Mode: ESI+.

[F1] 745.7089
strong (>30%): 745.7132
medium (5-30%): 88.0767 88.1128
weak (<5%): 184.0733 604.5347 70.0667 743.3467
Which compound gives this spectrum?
Fragments with one fitting formula: 88.1128 C5H14N+, 88.0767 C4H10NO+. No formula scored well. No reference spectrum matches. Retention 552 s.

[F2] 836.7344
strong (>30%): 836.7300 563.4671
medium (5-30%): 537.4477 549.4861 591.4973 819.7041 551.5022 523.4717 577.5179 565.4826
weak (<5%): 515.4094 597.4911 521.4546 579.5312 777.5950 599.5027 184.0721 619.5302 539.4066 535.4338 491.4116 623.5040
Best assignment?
C51H98NO7+; most likely C51H94O7 as [M+NH4]+. No structure assigned. Likely class: Glycerolipids. (p = 0.97). Retention 552 s.
Peak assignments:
  521.4546: C33H61O4+
  523.4717: C33H63O4+
  549.4861: C35H65O4+
  551.5022: C35H67O4+
  563.4671: C35H63O5+
  565.4826: C35H65O5+
  577.5179: C37H69O4+
  591.4973: C37H67O5+
  619.5302: C39H71O5+
  819.7041: C51H95O7+ loss of NH3
  836.7300: precursor

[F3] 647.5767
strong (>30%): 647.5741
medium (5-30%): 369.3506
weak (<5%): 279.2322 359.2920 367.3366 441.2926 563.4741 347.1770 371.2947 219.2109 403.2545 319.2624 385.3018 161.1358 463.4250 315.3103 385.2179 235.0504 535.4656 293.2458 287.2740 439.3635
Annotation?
A weak lead: CE 18:3, C45H74O2, [M+H]+. This scan alone may not settle the call. (p = 0.51). Retention 553 s.
Peak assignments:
  219.2109: C16H27+
  279.2322: C18H31O2+
  287.2740: C21H35+
  319.2624: C21H35O2+
  367.3366: C27H43+
  369.3506: C27H45+
  371.2947: C25H39O2+
  647.5741: precursor

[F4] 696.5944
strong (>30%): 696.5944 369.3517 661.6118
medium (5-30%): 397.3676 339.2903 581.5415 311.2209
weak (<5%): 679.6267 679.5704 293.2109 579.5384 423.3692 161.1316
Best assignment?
Ion formula probably C45H78NO4+. Likely class: Steroids and steroid derivatives. (p = 0.83). Retention 554 s.
Peak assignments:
  293.2109: C18H29O3+
  311.2209: C18H31O4+
  339.2903: C21H39O3+
  369.3517: C27H45+
  397.3676: C25H49O3+
  679.5704: C45H75O4+ loss of NH3
  696.5944: precursor

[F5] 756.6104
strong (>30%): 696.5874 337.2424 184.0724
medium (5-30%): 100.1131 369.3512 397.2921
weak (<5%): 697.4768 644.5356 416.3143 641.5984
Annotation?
Precursor loses C2H4O2 to 696.5874. Fragments with one fitting formula: 100.1131 C6H14N+. No formula scored well. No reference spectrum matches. Retention 554 s.

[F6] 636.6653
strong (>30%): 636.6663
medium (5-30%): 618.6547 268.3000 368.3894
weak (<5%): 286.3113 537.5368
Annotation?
[M+H]+ of C42H85NO2; a weak lead is N-[(2S,3R)-3-hydroxyoctadecan-2-yl]tetracosanamide, CCCCCCCCCCCCCCCCCCCCCCCC(=O)NC(C)C(O)CCCCCCCCCCCCCCC or something close to it. (p = 0.53). Retention 556 s.
Structure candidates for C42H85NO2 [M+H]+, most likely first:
  0.53 N-[(2S,3R)-3-hydroxyoctadecan-2-yl]tetracosanamide, CCCCCCCCCCCCCCCCCCCCCCCC(=O)NC(C)C(O)CCCCCCCCCCCCCCC
  0.05 N-(1-hydroxyoctadecan-2-yl)tetracosanamide, CCCCCCCCCCCCCCCCCCCCCCCC(=O)NC(CO)CCCCCCCCCCCCCCCC
  0.42 none of these
Peak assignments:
  268.3000: C18H38N+
  286.3113: C18H40NO+
  368.3894: C24H50NO+
  618.6547: C42H84NO+ loss of H2O
  636.6663: precursor

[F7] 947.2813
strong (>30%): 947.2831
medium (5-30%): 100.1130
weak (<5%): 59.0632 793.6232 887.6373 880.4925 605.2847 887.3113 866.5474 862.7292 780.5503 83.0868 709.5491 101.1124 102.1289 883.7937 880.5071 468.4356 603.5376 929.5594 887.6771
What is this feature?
Fragments with one fitting formula: 102.1289 C6H16N+, 100.1130 C6H14N+. No formula scored well. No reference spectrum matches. Retention 558 s.

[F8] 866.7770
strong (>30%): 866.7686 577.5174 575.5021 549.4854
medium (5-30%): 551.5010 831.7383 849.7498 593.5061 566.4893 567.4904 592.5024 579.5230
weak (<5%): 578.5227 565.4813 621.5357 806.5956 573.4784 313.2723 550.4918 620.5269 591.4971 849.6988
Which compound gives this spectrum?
Precursor loses NH3 to 849.7498, H2O + NH3 to 831.7383. No formula scored well. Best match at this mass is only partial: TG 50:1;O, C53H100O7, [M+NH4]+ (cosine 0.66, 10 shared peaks). Retention 562 s.

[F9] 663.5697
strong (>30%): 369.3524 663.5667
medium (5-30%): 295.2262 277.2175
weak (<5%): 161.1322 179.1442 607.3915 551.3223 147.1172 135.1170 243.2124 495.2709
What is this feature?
Formula candidates: C45H75O3+, score 0.49; C40H75N2O5+, score 0.21. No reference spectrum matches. Retention 563 s.

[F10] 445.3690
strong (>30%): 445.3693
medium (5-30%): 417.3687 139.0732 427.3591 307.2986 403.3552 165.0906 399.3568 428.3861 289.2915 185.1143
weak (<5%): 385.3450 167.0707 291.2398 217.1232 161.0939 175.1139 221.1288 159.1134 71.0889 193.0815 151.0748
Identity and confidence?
Ion formula probably C29H49O3+. This scan alone may not settle the call. Retention 574 s.

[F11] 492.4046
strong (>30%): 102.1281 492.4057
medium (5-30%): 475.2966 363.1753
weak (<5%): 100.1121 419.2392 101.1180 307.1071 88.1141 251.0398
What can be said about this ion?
Fragments with one fitting formula: 102.1281 C6H16N+. Formula candidates: C30H54NO4+, score 0.33. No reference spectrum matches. Retention 574 s.

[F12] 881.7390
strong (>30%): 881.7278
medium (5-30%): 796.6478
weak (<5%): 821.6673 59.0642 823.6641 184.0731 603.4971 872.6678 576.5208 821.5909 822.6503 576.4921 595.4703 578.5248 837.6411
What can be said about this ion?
Ion formula probably C55H97N2O6+. Another ion of the same compound would help confirm this. (p = 0.78). Retention 575 s.
Peak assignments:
  184.0731: C9H12O4+•
  576.5208: C33H70NO6+
  603.4971: C38H67O5+
  796.6478: C50H86NO6+ loss of C5H11N
  821.6673: C53H89O6+ loss of C2H8N2
  881.7278: precursor

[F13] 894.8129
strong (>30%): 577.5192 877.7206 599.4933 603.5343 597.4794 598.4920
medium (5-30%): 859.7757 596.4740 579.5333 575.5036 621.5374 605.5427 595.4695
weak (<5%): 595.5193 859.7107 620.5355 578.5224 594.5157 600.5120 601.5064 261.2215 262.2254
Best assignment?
Ion formula C55H108NO7+; adduct and structure open. This scan alone may not settle the call. Retention 575 s.

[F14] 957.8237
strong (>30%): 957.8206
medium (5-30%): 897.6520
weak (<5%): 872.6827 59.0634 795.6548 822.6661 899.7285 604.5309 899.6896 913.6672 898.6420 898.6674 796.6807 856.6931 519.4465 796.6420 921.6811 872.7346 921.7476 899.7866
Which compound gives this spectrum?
Ion formula C59H109N2O7+; adduct and structure open. Another ion of the same compound would help confirm this. Retention 575 s.

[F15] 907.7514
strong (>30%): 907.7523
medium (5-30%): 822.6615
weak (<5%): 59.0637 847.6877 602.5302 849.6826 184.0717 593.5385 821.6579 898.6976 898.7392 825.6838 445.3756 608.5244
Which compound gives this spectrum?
Ion formula probably C57H99N2O6+. Another ion of the same compound would help confirm this. (p = 0.79). Retention 578 s.
Peak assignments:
  602.5302: C42H68NO+
  608.5244: C37H70NO5+
  822.6615: C52H88NO6+ loss of C5H11N
  907.7523: precursor

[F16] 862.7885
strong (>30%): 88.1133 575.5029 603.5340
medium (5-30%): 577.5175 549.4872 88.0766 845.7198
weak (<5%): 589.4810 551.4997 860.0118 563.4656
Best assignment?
Ion formula C54H104NO6+; adduct and structure open. Likely class: Glycerolipids. (p = 0.98). Retention 587 s.
Peak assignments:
  549.4872: C35H65O4+
  575.5029: C37H67O4+
  577.5175: C37H69O4+
  603.5340: C39H71O4+

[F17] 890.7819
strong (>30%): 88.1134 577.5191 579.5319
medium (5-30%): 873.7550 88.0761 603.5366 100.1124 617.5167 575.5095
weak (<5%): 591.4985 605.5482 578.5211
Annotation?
Ion formula probably C55H104NO7+. This spectrum alone may not be enough to confirm it. (p = 0.68). Retention 605 s.
Peak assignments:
  577.5191: C37H69O4+
  579.5319: C37H71O4+
  591.4985: C37H67O5+
  603.5366: C39H71O4+
  605.5482: C39H73O4+
  617.5167: C39H69O5+
  873.7550: C55H101O7+ loss of NH3

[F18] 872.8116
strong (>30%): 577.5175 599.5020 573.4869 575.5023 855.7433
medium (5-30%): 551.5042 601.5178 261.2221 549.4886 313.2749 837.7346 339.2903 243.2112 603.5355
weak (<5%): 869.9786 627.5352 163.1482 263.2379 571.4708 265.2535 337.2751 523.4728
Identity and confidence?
Ion formula probably C56H106NO5+. Another ion of the same compound would help confirm this. (p = 0.64). Retention 613 s.
Peak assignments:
  243.2112: C18H27+
  261.2221: C18H29O+
  313.2749: C19H37O3+
  339.2903: C21H39O3+
  549.4886: C35H65O4+
  551.5042: C35H67O4+
  573.4869: C37H65O4+
  575.5023: C37H67O4+
  577.5175: C37H69O4+
  601.5178: C39H69O4+
  603.5355: C39H71O4+

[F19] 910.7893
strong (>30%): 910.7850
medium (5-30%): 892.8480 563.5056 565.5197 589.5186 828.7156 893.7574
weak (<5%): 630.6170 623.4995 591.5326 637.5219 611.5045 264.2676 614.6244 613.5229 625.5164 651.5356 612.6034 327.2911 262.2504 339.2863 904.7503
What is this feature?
Ion formula C58H104NO6+; adduct and structure open. Likely class: Glycerolipids. (p = 0.99). Retention 616 s.
Peak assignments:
  264.2676: C18H34N+
  327.2911: C20H39O3+
  563.5056: C36H67O4+
  565.5197: C36H69O4+
  589.5186: C38H69O4+
  591.5326: C38H71O4+
  611.5045: C40H67O4+
  613.5229: C40H69O4+
  614.6244: C42H80NO+
  625.5164: C41H69O4+
  630.6170: C42H80NO2+
  637.5219: C42H69O4+
  651.5356: C43H71O4+
  893.7574: C58H101O6+ loss of NH3
  910.7850: precursor

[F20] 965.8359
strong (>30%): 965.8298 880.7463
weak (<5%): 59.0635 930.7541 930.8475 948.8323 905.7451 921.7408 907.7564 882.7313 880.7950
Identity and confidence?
Ion formula probably C61H109N2O6+. Another ion of the same compound would help confirm this. Retention 619 s.

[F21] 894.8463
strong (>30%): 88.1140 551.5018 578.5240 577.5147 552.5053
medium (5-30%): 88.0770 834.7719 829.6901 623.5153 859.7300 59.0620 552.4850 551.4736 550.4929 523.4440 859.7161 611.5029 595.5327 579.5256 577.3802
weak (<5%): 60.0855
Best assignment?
Ion formula probably C56H112NO6+. This scan alone may not settle the call. Retention 631 s.

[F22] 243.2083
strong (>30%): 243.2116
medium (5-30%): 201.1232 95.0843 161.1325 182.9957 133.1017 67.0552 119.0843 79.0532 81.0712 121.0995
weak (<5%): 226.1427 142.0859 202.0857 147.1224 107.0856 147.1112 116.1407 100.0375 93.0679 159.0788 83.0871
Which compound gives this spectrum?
Fragments with one fitting formula: 107.0856 C8H11+, 67.0552 C5H7+. No formula scored well. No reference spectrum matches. Retention 637 s.

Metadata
Species: Homo sapiens
Sample: clinical group: scleroderma, low risk of PAH; treatment: peak exercise; method: reversed-phase LC-MS, positive mode, QTOF; material: plasma
Title: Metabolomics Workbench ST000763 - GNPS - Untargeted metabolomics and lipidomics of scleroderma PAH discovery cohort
